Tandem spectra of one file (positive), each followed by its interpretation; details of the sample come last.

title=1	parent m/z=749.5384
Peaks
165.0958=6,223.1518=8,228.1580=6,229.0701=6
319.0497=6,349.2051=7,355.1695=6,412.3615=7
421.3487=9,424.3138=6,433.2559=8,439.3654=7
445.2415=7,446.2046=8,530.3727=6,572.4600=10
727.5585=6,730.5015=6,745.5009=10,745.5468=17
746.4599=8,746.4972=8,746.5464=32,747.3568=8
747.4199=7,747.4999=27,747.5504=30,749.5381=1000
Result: Ion formula probably C38H78NaO12+. This ion alone may not settle the call. Elutes at 5.6 min.

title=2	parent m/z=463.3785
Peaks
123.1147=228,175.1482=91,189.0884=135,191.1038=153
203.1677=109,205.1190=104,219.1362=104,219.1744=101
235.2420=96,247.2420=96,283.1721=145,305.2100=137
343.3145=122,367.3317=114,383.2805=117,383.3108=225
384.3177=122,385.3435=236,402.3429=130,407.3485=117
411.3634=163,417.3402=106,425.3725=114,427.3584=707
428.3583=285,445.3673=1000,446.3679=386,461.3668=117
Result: Ion formula probably C29H51O4+. Elutes at 5.6 min.
Peaks: 123.1147 C9H15+ | 175.1482 C13H19+ | 189.0884 C12H13O2+ | 191.1038 C12H15O2+ | 219.1362 C14H19O2+ | 219.1744 C15H23O+ | 235.2420 C17H31+ | 247.2420 C18H31+ | 305.2100 C19H29O3+ | 367.3317 C27H43+ (loss of C2H8O4) | 383.3108 C23H43O4+ (loss of C6H8) | 385.3435 C27H45O+ (loss of C2H6O3) | 407.3485 C26H47O3+ (loss of C3H4O) | 427.3584 C29H47O2+ (loss of 2 H2O) | 445.3673 C29H49O3+ (loss of H2O)

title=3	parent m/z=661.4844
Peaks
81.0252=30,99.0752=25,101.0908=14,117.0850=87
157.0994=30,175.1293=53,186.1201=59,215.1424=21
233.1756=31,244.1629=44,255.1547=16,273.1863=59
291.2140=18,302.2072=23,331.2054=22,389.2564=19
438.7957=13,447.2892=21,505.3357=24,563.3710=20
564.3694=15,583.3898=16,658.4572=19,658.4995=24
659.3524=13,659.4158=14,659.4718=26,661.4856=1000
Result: Composition C34H70NaO10+; not identified further. This ion alone may not settle the call. Elutes at 5.6 min.

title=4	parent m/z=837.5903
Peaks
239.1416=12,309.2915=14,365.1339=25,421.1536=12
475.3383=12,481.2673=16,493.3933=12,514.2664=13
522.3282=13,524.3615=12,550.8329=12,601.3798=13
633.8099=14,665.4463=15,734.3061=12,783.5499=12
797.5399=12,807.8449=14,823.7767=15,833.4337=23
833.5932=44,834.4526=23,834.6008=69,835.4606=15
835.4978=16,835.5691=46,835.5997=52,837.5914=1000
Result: Ion formula probably C42H86NaO14+. This ion alone may not settle the call. Elutes at 5.6 min.

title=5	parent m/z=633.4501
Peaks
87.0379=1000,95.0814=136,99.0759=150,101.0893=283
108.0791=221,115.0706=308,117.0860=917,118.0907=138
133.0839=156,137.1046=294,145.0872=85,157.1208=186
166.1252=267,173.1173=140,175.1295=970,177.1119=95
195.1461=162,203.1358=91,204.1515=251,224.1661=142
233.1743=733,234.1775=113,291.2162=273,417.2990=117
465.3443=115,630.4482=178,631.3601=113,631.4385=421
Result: Ion formula probably C36H66KO6+. This ion alone may not settle the call. Much of the strong signal is not assigned to this ion. Elutes at 5.7 min.

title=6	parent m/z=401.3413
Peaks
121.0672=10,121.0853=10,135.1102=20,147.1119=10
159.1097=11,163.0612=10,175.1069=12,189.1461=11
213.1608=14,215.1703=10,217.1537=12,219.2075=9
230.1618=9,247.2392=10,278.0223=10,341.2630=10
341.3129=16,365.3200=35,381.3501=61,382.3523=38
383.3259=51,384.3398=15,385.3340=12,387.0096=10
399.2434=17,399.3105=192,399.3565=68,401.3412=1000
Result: Ion formula probably C27H45O2+. Elutes at 5.8 min.

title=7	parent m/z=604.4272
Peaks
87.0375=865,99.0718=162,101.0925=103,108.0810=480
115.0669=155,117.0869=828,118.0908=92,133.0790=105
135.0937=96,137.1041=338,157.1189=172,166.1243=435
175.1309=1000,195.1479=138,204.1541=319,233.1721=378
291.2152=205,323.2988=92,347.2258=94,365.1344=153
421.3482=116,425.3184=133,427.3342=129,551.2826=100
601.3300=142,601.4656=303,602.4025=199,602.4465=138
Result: Fragments with one fitting formula: 108.0810 C7H10N+. Elutes at 5.6 min.

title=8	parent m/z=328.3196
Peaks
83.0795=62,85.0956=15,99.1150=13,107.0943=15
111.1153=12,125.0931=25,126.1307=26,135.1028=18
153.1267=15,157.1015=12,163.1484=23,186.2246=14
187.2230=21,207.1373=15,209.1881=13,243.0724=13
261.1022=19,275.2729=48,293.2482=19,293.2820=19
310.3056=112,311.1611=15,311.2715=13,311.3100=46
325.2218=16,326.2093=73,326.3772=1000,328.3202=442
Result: Ion formula probably C20H42NO2+. Much of the strong signal is not assigned to this ion. Elutes at 5.6 min.

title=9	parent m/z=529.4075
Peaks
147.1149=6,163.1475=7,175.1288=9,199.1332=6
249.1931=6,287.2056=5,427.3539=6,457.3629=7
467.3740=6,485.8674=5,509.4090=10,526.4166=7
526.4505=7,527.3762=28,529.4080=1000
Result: Composition C28H58NaO7+; not identified further. This ion alone may not settle the call. Elutes at 5.7 min.

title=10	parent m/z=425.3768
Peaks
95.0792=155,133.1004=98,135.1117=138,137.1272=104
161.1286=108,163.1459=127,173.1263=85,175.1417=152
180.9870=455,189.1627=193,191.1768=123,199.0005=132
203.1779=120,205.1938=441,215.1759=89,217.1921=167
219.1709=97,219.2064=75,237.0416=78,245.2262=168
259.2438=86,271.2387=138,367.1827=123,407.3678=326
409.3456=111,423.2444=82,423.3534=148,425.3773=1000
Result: Composition C30H49O+; not identified further. Elutes at 5.9 min.

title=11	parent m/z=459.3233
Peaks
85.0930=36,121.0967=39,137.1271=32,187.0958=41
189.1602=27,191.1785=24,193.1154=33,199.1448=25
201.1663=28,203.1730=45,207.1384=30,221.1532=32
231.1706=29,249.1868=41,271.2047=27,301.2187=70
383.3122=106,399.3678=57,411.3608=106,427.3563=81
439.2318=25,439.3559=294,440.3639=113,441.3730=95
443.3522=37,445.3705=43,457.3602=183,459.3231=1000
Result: Ion formula probably C30H44NaO2+. This ion alone may not settle the call. Elutes at 5.7 min.

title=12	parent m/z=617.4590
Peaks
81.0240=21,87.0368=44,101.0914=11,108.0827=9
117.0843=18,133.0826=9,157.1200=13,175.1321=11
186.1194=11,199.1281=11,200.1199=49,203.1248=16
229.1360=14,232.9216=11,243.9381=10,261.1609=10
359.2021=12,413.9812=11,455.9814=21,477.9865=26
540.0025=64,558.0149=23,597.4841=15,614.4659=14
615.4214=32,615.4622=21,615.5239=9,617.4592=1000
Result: Ion formula probably C32H66NaO9+. This ion alone may not settle the call. Elutes at 5.6 min.

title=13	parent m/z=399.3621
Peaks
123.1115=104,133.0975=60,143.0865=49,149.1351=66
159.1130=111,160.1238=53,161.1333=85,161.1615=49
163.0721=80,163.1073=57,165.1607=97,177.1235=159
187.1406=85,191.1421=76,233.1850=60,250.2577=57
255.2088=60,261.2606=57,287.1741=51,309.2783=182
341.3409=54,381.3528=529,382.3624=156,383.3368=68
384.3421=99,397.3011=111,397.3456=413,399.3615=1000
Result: Ion formula probably C28H47O+. Elutes at 5.8 min.

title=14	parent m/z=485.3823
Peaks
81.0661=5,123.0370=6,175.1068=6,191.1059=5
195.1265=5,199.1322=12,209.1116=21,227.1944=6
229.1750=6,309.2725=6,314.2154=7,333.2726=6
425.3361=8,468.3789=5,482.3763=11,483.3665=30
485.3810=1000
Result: Composition C26H54NaO6+; not identified further. This ion alone may not settle the call. Elutes at 5.7 min.

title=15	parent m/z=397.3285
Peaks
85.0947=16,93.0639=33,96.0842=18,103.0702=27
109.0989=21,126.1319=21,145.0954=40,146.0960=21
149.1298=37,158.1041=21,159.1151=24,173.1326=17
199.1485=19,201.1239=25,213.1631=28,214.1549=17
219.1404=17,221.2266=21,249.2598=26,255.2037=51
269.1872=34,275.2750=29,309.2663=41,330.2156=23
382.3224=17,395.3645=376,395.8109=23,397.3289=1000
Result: Fragments with one fitting formula: 146.0960 C10H12N+, 145.0954 C6H13N2O2+. Elutes at 5.7 min.

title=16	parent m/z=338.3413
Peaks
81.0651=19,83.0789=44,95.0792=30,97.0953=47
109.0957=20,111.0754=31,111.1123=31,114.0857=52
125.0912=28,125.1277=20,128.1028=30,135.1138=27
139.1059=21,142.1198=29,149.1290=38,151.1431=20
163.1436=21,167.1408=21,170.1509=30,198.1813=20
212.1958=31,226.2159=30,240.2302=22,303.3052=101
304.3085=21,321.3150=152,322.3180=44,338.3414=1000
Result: Composition C22H44NO+; not identified further. A better scan would help confirm this. Elutes at 5.9 min.

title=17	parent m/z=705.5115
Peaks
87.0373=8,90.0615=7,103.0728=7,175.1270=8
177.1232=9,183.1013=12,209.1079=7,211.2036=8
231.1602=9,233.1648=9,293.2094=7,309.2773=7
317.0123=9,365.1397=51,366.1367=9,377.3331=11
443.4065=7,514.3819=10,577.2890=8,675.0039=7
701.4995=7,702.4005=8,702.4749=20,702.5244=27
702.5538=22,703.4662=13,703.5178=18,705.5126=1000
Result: Ion formula probably C36H74NaO11+. This ion alone may not settle the call. Elutes at 5.6 min.

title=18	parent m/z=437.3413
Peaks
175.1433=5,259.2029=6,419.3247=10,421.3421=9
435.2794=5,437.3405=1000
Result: Ion formula probably C30H45O2+. This ion alone may not settle the call. Elutes at 5.7 min.

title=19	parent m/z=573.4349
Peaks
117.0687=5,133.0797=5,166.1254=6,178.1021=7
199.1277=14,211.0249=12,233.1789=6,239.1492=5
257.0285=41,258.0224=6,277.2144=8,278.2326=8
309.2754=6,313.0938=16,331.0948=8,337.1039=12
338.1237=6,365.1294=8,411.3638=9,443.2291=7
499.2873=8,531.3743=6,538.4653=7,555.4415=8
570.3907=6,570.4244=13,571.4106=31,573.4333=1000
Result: Composition C30H62NaO8+; not identified further. This ion alone may not settle the call. Elutes at 5.7 min.

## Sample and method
Species: Homo sapiens
Mass spectrometer: maXis
Clinical group: healthy
Material: skin
Project: DrugMetabolism
